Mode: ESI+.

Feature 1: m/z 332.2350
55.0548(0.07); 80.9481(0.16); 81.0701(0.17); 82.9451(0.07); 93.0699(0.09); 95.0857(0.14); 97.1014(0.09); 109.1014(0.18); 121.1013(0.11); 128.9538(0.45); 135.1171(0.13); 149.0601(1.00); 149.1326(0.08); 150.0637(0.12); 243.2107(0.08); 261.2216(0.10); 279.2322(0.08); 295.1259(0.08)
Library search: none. No formula scored well. Low-mass fragments fit 149.1326 C11H17+, 135.1171 C10H15+, 121.1013 C9H13+, 109.1014 C8H13+, 97.1014 C7H13+, 95.0857 C7H11+, 93.0699 C7H9+, 81.0701 C6H9+, 55.0548 C4H7+. Elutes at 5.1 min.

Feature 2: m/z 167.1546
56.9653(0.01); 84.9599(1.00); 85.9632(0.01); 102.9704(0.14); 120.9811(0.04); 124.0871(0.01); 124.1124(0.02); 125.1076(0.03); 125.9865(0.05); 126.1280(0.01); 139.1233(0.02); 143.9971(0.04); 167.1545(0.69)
Ion formula probably C10H19N2+. The call may need more than this one scan. Much of the strong signal is not assigned to this ion. Elutes at 5.3 min.

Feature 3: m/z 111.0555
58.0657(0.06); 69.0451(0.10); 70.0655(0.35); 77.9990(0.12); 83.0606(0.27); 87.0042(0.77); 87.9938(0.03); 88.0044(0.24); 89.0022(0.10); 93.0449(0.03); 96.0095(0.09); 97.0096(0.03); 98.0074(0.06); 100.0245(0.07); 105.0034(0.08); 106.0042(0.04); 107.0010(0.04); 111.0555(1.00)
Ion formula probably C5H7N2O+. The call may need more than this one scan. Elutes at 5.3 min.

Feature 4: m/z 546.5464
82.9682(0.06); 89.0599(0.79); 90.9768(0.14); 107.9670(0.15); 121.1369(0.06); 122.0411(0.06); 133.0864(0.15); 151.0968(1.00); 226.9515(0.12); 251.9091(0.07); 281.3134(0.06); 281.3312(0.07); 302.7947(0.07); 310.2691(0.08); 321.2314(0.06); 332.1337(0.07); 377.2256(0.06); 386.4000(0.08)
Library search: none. No formula scored well. Low-mass fragments fit 151.0968 C6H15O4+, 133.0864 C6H13O3+, 89.0599 C4H9O2+. Commonly read as 89.0599 (polyethylene glycol unit), though other structures fit. Elutes at 8.2 min.

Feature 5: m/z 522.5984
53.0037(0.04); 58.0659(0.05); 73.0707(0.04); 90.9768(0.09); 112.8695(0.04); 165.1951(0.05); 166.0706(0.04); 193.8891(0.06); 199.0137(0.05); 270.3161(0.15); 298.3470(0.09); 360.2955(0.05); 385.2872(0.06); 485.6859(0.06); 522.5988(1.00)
Ion formula C36H76N+; adduct and structure open. Elutes at 8.2 min.

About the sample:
Mass spectrometer: Q Exactive
This injection: run type: blank
Dataset: U19 T1000 Serum Untargeted Metabolomics
Tags: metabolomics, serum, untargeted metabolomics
